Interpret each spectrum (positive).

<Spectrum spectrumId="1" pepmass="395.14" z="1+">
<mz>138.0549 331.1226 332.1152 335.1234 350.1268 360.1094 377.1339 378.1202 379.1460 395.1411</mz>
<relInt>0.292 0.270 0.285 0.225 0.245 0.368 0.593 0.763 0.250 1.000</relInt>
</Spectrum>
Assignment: Probably not a sample metabolite as such: calcium adduct ion, CaC13H29N3O6S+. This scan alone may not settle the call. Retention 2.3 min.

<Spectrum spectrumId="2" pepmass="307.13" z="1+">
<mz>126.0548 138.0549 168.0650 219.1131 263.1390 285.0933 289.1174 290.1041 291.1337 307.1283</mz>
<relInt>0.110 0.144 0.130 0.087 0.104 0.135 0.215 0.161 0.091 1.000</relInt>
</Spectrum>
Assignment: Unassigned. Retention 2.2 min.

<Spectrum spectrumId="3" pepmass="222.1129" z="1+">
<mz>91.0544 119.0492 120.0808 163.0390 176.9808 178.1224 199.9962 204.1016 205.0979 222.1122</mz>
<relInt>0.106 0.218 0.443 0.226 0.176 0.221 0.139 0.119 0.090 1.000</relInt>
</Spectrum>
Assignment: By mass alone: 120.0808 C8H10N+, 91.0544 C7H7+. Retention 2.0 min.

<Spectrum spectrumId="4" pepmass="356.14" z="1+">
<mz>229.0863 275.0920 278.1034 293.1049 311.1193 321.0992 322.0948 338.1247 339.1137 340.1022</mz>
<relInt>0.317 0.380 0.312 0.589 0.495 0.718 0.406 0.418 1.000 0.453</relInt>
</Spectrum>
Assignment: No confident match or formula. Retention 2.2 min.

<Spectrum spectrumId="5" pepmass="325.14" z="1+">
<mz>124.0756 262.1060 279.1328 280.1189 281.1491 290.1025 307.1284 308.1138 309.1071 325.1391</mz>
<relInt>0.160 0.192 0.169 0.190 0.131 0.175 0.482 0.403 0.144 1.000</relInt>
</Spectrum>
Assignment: No confident match or formula. Retention 2.2 min.

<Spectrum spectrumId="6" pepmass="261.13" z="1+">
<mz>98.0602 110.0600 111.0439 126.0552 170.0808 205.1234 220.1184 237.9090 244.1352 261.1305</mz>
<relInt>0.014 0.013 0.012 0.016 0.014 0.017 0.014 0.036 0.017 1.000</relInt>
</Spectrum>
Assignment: Not annotated. Retention 2.3 min.

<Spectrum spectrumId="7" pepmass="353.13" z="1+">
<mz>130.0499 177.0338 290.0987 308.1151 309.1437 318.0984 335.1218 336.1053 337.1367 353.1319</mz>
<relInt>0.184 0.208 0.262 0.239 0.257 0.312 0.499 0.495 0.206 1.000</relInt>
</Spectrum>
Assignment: By mass alone: 130.0499 C5H8NO3+. Retention 2.0 min.

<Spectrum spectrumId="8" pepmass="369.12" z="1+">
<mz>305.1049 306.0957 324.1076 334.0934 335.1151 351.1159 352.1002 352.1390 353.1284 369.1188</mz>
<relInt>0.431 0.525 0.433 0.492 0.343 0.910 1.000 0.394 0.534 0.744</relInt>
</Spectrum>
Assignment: Reads as metal adduct ion. Retention 2.2 min.

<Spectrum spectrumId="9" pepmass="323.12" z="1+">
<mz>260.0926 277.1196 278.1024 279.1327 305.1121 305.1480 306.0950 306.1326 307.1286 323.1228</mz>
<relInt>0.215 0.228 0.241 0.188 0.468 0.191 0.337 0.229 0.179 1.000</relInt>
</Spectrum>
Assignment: Not annotated. Retention 2.3 min.

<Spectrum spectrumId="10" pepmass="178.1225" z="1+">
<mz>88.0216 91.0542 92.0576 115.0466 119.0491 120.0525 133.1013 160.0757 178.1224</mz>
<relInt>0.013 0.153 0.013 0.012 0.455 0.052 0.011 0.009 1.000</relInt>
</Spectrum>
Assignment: By mass alone: 91.0542 C7H7+. Retention 2.3 min.

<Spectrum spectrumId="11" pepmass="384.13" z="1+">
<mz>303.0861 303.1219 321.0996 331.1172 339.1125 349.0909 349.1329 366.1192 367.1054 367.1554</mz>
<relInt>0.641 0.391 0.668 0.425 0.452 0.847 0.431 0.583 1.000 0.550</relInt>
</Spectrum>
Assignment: Not annotated. Retention 2.2 min.

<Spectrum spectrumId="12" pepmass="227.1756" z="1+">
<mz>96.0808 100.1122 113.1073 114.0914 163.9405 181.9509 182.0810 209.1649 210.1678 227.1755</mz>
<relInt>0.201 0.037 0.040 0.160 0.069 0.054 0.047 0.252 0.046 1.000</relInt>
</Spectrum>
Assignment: The ion at 114.0914 would be the monomer if this is a proton-bound dimer. By mass alone: 113.1073 C6H13N2+, 100.1122 C6H14N+, 96.0808 C6H10N+. Retention 2.0 min.

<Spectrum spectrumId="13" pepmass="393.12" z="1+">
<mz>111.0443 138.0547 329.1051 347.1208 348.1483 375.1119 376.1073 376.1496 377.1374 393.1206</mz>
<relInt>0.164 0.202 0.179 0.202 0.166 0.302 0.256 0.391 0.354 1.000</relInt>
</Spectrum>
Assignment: Unknown. Retention 2.2 min.

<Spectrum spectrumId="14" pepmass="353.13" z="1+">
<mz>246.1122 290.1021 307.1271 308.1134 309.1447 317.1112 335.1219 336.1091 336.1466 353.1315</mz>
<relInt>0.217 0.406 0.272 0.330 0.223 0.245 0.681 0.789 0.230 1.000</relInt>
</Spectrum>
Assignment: Not annotated. Retention 2.3 min.

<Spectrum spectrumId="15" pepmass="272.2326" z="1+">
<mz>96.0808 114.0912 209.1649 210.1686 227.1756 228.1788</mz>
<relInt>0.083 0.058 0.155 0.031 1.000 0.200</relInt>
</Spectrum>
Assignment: By mass alone: 96.0808 C6H10N+. Retention 2.1 min.

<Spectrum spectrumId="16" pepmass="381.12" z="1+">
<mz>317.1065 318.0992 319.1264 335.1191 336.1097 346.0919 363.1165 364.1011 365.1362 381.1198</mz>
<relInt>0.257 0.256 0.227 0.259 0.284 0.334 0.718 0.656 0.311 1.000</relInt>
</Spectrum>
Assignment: Unassigned. Retention 2.1 min.

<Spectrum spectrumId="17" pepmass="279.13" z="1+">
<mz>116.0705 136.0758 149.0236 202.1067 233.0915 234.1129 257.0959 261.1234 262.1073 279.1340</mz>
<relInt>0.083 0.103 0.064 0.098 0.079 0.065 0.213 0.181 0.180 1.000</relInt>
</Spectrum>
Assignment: By mass alone: 116.0705 C5H10NO2+. Retention 2.2 min.

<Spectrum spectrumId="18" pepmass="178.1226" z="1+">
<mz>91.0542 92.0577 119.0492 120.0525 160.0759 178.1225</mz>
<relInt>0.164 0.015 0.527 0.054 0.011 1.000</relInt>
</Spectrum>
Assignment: By mass alone: 91.0542 C7H7+. Retention 2.2 min.

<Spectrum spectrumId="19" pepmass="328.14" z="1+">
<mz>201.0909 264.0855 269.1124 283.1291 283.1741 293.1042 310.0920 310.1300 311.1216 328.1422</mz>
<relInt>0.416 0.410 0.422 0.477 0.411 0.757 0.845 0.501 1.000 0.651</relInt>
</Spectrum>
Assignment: No annotation. Retention 2.0 min.

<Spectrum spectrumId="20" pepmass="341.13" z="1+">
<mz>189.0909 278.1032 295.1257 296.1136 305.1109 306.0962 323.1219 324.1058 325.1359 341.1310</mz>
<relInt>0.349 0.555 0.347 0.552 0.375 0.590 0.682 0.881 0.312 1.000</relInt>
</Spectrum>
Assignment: Reads as metal adduct ion. Retention 2.2 min.

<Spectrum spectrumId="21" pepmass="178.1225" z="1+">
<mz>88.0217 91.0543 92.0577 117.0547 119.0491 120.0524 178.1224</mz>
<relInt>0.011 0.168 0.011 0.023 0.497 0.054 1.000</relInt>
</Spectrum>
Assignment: By mass alone: 91.0543 C7H7+. Retention 2.1 min.

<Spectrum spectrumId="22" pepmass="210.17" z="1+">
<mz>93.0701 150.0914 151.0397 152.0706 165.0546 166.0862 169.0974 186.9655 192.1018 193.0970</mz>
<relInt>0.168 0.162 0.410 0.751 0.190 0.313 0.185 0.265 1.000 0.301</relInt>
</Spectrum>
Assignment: Unknown. Retention 2.0 min.

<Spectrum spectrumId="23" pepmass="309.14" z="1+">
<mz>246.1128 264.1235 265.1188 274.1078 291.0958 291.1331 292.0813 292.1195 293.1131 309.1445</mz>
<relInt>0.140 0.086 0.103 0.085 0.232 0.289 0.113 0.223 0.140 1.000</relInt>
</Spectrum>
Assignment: Probably not a sample metabolite as such: calcium adduct ion, CaC12H29O4S+. Retention 2.2 min.

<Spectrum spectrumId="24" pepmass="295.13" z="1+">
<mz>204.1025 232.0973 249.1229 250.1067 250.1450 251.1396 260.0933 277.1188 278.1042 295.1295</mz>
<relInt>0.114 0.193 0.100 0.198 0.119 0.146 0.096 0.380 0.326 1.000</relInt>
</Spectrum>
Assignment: Probably not a sample metabolite as such: calcium adduct ion, CaC11H24N2O3Na+. Retention 2.1 min.

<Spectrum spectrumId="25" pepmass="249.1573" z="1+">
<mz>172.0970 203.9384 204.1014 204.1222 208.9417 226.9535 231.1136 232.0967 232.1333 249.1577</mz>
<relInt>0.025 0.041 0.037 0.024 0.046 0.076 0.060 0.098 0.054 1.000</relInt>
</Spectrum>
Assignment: Not annotated. Retention 2.1 min.

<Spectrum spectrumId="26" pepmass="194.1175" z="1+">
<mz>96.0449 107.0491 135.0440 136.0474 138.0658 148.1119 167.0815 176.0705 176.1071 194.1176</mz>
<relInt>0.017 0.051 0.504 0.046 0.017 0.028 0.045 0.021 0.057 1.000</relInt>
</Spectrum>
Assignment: By mass alone: 148.1119 C10H14N+. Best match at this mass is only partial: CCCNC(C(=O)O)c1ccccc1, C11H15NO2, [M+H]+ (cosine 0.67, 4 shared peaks). Retention 2.1 min.

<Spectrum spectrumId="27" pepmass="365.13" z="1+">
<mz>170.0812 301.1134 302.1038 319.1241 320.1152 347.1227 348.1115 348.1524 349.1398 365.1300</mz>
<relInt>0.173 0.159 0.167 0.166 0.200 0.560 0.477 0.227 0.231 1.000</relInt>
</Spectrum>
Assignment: Not annotated. Retention 2.2 min.

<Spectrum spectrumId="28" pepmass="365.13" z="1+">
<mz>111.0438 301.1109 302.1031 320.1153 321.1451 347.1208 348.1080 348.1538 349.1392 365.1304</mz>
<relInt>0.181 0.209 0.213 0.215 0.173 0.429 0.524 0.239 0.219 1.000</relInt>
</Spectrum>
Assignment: No annotation. Retention 2.3 min.

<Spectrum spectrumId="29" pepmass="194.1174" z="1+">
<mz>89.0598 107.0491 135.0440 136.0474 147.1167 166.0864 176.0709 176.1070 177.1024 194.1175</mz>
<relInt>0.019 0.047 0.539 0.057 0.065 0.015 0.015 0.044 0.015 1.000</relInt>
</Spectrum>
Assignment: By mass alone: 147.1167 C11H15+. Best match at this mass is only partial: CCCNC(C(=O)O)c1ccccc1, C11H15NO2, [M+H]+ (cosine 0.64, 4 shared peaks). Retention 2.0 min.

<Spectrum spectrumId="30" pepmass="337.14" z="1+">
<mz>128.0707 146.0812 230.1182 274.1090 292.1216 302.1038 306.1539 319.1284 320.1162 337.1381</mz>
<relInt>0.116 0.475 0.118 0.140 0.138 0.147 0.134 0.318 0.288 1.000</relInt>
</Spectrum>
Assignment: By mass alone: 146.0812 C6H12NO3+. Retention 2.2 min.

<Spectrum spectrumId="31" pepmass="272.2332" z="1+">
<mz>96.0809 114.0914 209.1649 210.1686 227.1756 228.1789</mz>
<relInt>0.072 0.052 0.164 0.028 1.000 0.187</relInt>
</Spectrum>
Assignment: By mass alone: 96.0809 C6H10N+. Retention 2.2 min.

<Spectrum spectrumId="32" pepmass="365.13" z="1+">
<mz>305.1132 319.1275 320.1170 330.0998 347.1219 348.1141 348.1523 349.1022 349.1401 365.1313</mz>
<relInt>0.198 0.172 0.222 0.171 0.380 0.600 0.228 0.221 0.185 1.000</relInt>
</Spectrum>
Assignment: No annotation. Retention 2.1 min.

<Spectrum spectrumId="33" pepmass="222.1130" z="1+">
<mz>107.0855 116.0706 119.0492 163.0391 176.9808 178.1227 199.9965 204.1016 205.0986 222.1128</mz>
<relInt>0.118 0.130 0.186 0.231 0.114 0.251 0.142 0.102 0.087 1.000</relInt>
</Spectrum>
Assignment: By mass alone: 116.0706 C5H10NO2+, 107.0855 C8H11+. Retention 2.1 min.

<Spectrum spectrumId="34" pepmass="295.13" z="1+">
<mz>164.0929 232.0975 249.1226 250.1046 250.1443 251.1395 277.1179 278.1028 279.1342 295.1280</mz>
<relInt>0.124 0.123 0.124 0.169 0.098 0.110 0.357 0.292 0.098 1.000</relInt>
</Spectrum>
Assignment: Not annotated. Retention 2.2 min.

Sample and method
Source given for the study: environmental samples
MS platform: Q Exactive
Preparation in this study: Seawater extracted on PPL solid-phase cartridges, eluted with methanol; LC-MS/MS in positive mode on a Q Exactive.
Sample: material: seawater dissolved organic matter; extract: PPL solid-phase extraction; method: positive mode
Title: Marine DOM Hawaii K-Bay Survey
Tags: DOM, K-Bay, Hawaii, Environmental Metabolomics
